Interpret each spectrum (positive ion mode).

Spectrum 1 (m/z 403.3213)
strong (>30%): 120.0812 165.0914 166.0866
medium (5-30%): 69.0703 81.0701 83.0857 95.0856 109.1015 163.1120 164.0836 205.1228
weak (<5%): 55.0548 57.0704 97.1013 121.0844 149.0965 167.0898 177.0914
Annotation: By mass alone: 163.1120 C11H15O+, 120.0812 C8H10N+, 109.1015 C8H13+, 95.0856 C7H11+, 83.0857 C6H11+, 81.0701 C6H9+, 69.0703 C5H9+. Often a marker: 120.0812 (phenylalanine immonium); isomers are possible. Retention 5.7 min.

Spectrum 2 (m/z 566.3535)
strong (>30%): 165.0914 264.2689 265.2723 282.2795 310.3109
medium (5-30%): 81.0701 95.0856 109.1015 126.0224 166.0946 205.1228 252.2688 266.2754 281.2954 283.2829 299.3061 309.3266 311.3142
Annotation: By mass alone: 109.1015 C8H13+, 95.0856 C7H11+, 81.0701 C6H9+. Retention 5.7 min.

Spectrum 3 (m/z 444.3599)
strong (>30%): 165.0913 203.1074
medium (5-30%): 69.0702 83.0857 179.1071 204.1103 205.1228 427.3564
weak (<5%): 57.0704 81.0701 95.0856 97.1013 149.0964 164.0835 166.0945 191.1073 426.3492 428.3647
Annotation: Tentative formulas, best first: C27H46N3O2+ (90% of fragment height). The first would be C27H45N3O2 as [M+H]+. If C27H46N3O2+: peaks explained: 205.1228 C13H17O2+, 203.1074 C13H15O2+, 179.1071 C11H15O2+, 165.0913 C10H13O2+, 95.0856 C7H11+, 83.0857 C6H11+, 81.0701 C6H9+, 69.0702 C5H9+. Retention 5.9 min.

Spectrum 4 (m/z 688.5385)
strong (>30%): 236.2375 [C16H30N+] 264.2688 [C18H34N+] 313.2740 [C19H37O3+]
medium (5-30%): 57.0704 [C4H9+] 59.0496 [C3H7O+] 71.0859 [C5H11+] 81.0701 [C6H9+] 83.0857 [C6H11+] 85.1013 [C6H13+] 95.0856 [C7H11+] 97.1013 [C7H13+] 109.1015 [C8H13+] 224.2375 [C15H30N+] 237.2410 252.2687 [C17H34N+] 265.2722 314.2774 490.4623 [C32H60NO2+]
Annotation: Probably HexCer 32:1;O3, C38H73NO9, as [M+H]+. (p = 0.71). Retention 6.1 min.

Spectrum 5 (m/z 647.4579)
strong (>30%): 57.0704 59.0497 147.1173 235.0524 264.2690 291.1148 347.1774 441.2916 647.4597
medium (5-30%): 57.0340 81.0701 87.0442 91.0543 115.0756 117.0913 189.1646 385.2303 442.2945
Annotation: By mass alone: 147.1173 C11H15+, 117.0913 C6H13O2+, 115.0756 C6H11O2+, 91.0543 C7H7+, 87.0442 C4H7O2+, 81.0701 C6H9+, 59.0497 C3H7O+, 57.0704 C4H9+, 57.0340 C3H5O+. Retention 6.2 min.

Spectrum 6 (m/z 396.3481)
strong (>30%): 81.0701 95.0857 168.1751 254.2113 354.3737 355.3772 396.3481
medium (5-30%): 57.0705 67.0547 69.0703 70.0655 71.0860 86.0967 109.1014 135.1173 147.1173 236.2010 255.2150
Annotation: By mass alone: 168.1751 C11H22N+, 147.1173 C11H15+, 135.1173 C10H15+, 109.1014 C8H13+, 95.0857 C7H11+, 86.0967 C5H12N+, 81.0701 C6H9+, 71.0860 C5H11+, 70.0655 C4H8N+, 69.0703 C5H9+, 67.0547 C5H7+, 57.0705 C4H9+. Often a marker: 86.0967 (leucine or isoleucine immonium), 70.0655 (proline immonium); isomers are possible. Retention 6.2 min.

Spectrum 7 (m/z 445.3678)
strong (>30%): 165.0914 [C10H13O2+] 179.0707 [C10H11O3+] 180.0794 [C10H12O3+•]
medium (5-30%): 57.0704 [C4H9+] 69.0703 [C5H9+] 71.0859 [C5H11+] 83.0857 [C6H11+] 85.1013 [C6H13+] 97.1014 [C7H13+] 137.0603 [C8H9O2+] 149.0237 [C8H5O3+] 151.0757 [C9H11O2+] 164.0836 177.0915 [C11H13O2+] 181.0870 [C10H13O3+] 203.1075 [C13H15O2+] 417.3728 [C28H49O2+ (CO lost)] 428.3646 [C29H48O2+•]
Annotation: Ion C29H49O3+, likely [M+H]+ of C29H48O3; structure open. Likely class: Prenol lipids. (p = 0.71). Retention 6.3 min.
Possible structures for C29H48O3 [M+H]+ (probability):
Cc1c(C)c2c(c(C=O)c1O)CCC(C)(CCCC(C)CCCC(C)CCCC(C)C)O2: 5%
Cc1c(C)c2c(c(C)c1O)C(=O)CC(C)(CCCC(C)CCCC(C)CCCC(C)C)O2: 4%
Cc1c(O)c(C=O)c(C)c2c1CCC(C)(CCCC(C)CCCC(C)CCCC(C)C)O2: 4%
something else: 87%

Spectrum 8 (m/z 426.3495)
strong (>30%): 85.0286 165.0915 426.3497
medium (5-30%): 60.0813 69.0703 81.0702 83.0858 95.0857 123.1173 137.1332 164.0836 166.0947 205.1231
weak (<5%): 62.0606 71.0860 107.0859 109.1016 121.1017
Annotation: By mass alone: 165.0915 C10H13O2+, 137.1332 C10H17+, 123.1173 C9H15+, 95.0857 C7H11+, 85.0286 C4H5O2+, 83.0858 C6H11+, 81.0702 C6H9+, 69.0703 C5H9+, 60.0813 C3H10N+. Often a marker: 85.0286 (the acylcarnitine marker); isomers are possible. Tentative formulas, best first: C25H49NO2P+ (94% of fragment height). Retention 6.4 min.

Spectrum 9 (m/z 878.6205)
strong (>30%): 264.2690 [C18H34N+]
medium (5-30%): 252.2690 [C17H34N+] 265.2725 282.2795 [C18H36NO+] 518.4955 [C34H64NO2+] 536.5064 [C34H66NO3+]
weak (<5%): 56.0501 60.0449 81.0701 85.0286 95.0857 121.1016 253.2722 272.2588 506.4954 519.4984 520.5100 537.5096
Annotation: A weak lead: Hex2Cer 34:1;O3, C46H87NO14, [M+H]+. (p = 0.72). Retention 6.5 min.

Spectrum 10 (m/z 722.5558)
strong (>30%): 59.0497 [C3H7O+] 106.0654 [C7H8N+] 722.5556 [C40H77NNaO8+ precursor]
medium (5-30%): 57.0341 [C3H5O+] 57.0705 [C4H9+] 60.0450 [C2H6NO+] 69.0703 [C5H9+] 71.0859 [C5H11+] 85.1014 [C6H13+] 87.0442 [C4H7O2+] 89.0598 95.0858 [C7H11+] 107.0688 117.0913 [C6H13O2+] 184.0743 264.2689 [C18H34N+] 278.2843 [C19H36N+] 292.3005 [C20H38N+]
Annotation: Probably HexCer 34:1;O2, C40H77NO8, as [M+Na]+. Another ion of the same compound would help confirm this. (p = 0.71). Retention 6.7 min.

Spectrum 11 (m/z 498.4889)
strong (>30%): 60.0449 [C2H6NO+] 224.2377 [C15H30N+] 242.2482 [C15H32NO+] 256.2639 [C16H34NO+] 480.4783 [C31H62NO2+ (H2O lost)] 481.4816
medium (5-30%): 57.0705 [C4H9+] 67.0547 [C5H7+] 69.0703 [C5H9+] 70.0655 [C4H8N+] 81.0702 [C6H9+] 83.0858 [C6H11+] 95.0857 [C7H11+] 97.1014 [C7H13+] 109.1015 [C8H13+] 243.2517 257.2671 260.2588 [C15H34NO2+]
Annotation: Probably Cer 31:0;O2, C31H63NO3, as [M+H]+. (p = 0.77). Retention 6.8 min.

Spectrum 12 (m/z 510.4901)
strong (>30%): 236.2376 [C16H30N+]
medium (5-30%): 82.0654 [C5H8N+] 224.2377 [C15H30N+] 237.2411 254.2482 [C16H32NO+] 264.2690 [C18H34N+] 265.2724
weak (<5%): 56.0500 81.0701 95.0857 252.2689 282.2795 492.4783
Annotation: Probably Cer 32:1;O2, C32H63NO3, as [M+H]+. (p = 0.82). Retention 6.9 min.

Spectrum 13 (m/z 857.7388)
strong (>30%): 165.0915 [C10H13O2+] 429.3737 [C29H49O2+]
medium (5-30%): 57.0705 [C4H9+] 59.0497 [C3H7O+] 71.0860 [C5H11+] 85.1015 [C6H13+] 149.0965 [C10H13O+] 163.1120 [C11H15O+] 166.0948 175.1123 [C12H15O+] 177.0916 [C11H13O2+] 191.1076 [C12H15O2+] 205.1231 [C13H17O2+] 219.1384 [C14H19O2+] 430.3773
weak (<5%): 69.0703 [C5H9+] 95.0858 [C7H11+] 109.1016 [C8H13+]
Annotation: Best ion formula, uncertain: C58H97O4+. Another ion of the same compound would help confirm this. (p = 0.79). Retention 7.0 min.

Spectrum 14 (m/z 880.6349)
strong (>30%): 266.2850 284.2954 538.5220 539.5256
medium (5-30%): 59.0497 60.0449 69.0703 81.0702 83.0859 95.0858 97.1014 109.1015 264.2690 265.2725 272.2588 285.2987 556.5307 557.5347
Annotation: Mass differences fit C12H20O10 to 556.5307. By mass alone: 109.1015 C8H13+, 97.1014 C7H13+, 95.0858 C7H11+, 83.0859 C6H11+, 81.0702 C6H9+, 69.0703 C5H9+, 60.0449 C2H6NO+, 59.0497 C3H7O+. Retention 7.0 min.

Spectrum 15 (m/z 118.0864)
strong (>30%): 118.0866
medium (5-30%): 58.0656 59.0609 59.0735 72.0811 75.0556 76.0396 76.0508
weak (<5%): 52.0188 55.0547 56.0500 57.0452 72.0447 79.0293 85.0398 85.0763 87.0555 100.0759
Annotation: The ion is C5H12NO2+. Retention 7.1 min.

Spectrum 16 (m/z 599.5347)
strong (>30%): 57.0704 [C4H9+] 60.0449 [C2H6NO+] 76.0396 [C2H6NO2+] 81.0702 [C6H9+] 95.0858 [C7H11+] 121.0653 [C8H9O+] 264.2685 [C18H34N+] 282.2794 [C18H36NO+] 326.2693 [C19H36NO3+] 559.5168
medium (5-30%): 69.0703 [C5H9+] 83.0857 [C6H11+] 97.1014 [C7H13+] 109.1014 [C8H13+] 256.2637 [C16H34NO+] 344.2799 [C19H38NO4+] 539.5232 582.5458
Annotation: Ion C35H71N2O5+, likely [M+NH4]+ of C35H67NO5; structure open. Likely class: Carboxylic acids and derivatives. (p = 0.88). Retention 7.2 min.
Possible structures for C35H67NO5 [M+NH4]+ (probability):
CC(C)CCCCCCCCCCCCC(=O)OC(CCCCCCCCCCCC(C)C)CC(=O)NCC(=O)O (in silico): 11%
2-(9-hexadecanoyloxyheptadecanoylamino)acetic acid, CCCCCCCCCCCCCCCC(=O)OC(CCCCCCCC)CCCCCCCC(=O)NCC(=O)O: 9%
CCCCCCCCCCCCCCC(CC(=O)NCC(=O)O)OC(=O)CCCCCCCCCCCCC(C)C: 3%
something else: 77%

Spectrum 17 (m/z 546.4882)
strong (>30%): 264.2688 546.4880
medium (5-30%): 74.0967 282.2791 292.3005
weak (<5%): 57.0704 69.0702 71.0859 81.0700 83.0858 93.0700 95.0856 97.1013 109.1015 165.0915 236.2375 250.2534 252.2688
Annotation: Tentative formulas, best first: C35H64NO3+ (94% of fragment height). If C35H64NO3+: fragment formulas: 292.3005 C20H38N+, 282.2791 C18H36NO+, 264.2688 C18H34N+, 252.2688 C17H34N+, 250.2534 C17H32N+, 236.2375 C16H30N+, 165.0915 C10H13O2+, 109.1015 C8H13+, 97.1013 C7H13+, 95.0856 C7H11+, 93.0700 C7H9+, 83.0858 C6H11+, 81.0700 C6H9+, 74.0967 C4H12N+, 71.0859 C5H11+, 69.0702 C5H9+, 57.0704 C4H9+. Retention 7.3 min.

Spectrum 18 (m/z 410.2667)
strong (>30%): 155.0107 [C3H8O5P+]
medium (5-30%): 57.0704 [C4H9+] 69.0703 [C5H9+] 71.0859 [C5H11+] 81.0701 [C6H9+] 83.0857 [C6H11+] 85.1014 [C6H13+] 95.0856 [C7H11+] 98.9843 [H4O4P+] 109.1015 [C8H13+] 239.2373 [C16H31O+] 393.2406 [C19H38O6P+ (NH3 lost)]
weak (<5%): 67.0547 97.1014 [C7H13+] 107.0857 123.1172 [C9H15+] 156.0139 394.2440
Annotation: [M+NH4]+ of C19H37O6P; a weak lead is CPA(16:0/0:0), CCCCCCCCCCCCCCCC(=O)OCC1COP(=O)(O)O1 or something close to it. Likely class: Glycerophospholipids. (p = 0.52). Retention 7.4 min.
Possible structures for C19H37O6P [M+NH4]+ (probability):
CPA(16:0/0:0), CCCCCCCCCCCCCCCC(=O)OCC1COP(=O)(O)O1: 41%
something else: 59%

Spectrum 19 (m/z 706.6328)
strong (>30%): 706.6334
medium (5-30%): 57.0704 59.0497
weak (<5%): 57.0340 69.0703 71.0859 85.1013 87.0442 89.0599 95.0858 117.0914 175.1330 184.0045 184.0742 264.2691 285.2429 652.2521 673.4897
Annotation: By mass alone: 117.0914 C6H13O2+, 95.0858 C7H11+, 89.0599 C4H9O2+, 87.0442 C4H7O2+, 85.1013 C6H13+, 71.0859 C5H11+, 69.0703 C5H9+, 59.0497 C3H7O+, 57.0704 C4H9+, 57.0340 C3H5O+. Tentative formulas, best first: C44H84NO5+ (79% of fragment height). Retention 7.5 min.

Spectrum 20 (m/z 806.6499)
strong (>30%): 59.0497 [C3H7O+] 806.6495 [C46H89NNaO8+ precursor]
medium (5-30%): 184.0741 264.2687 [C18H34N+]
weak (<5%): 57.0341 [C3H5O+] 73.9597 81.0700 [C6H9+] 87.0443 [C4H7O2+] 95.0858 [C7H11+] 117.0913 [C6H13O2+] 133.0869 203.0538 [C6H12NaO6+] 229.0017 340.8426 348.9531 355.7348 390.2061 504.5016
Annotation: Probably HexCer 40:1;O2, C46H89NO8, as [M+Na]+. Another ion of the same compound would help confirm this. (p = 0.84). Retention 7.5 min.

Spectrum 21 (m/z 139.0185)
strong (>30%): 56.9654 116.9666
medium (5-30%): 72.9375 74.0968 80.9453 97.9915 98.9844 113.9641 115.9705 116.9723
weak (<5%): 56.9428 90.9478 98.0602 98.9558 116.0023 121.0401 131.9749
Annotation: Reads as inorganic or metal-containing ion. (p = 0.80). Retention 9.0 min.

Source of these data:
Source: Mus musculus
Acquired on: Q-Exactive
Study design: Fecal metabolomes of atherosclerosis-prone knockout mice on a high-fat diet were followed over time. Mice were exposed to intermittent hypoxia and hypercapnia (a model of sleep apnea) or room air to find gut metabolites predicting exposure.
Preparation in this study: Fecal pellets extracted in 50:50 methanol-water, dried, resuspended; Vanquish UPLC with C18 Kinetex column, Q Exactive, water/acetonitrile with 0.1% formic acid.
Run details: material: feces
Project: assorted dataset
MassIVE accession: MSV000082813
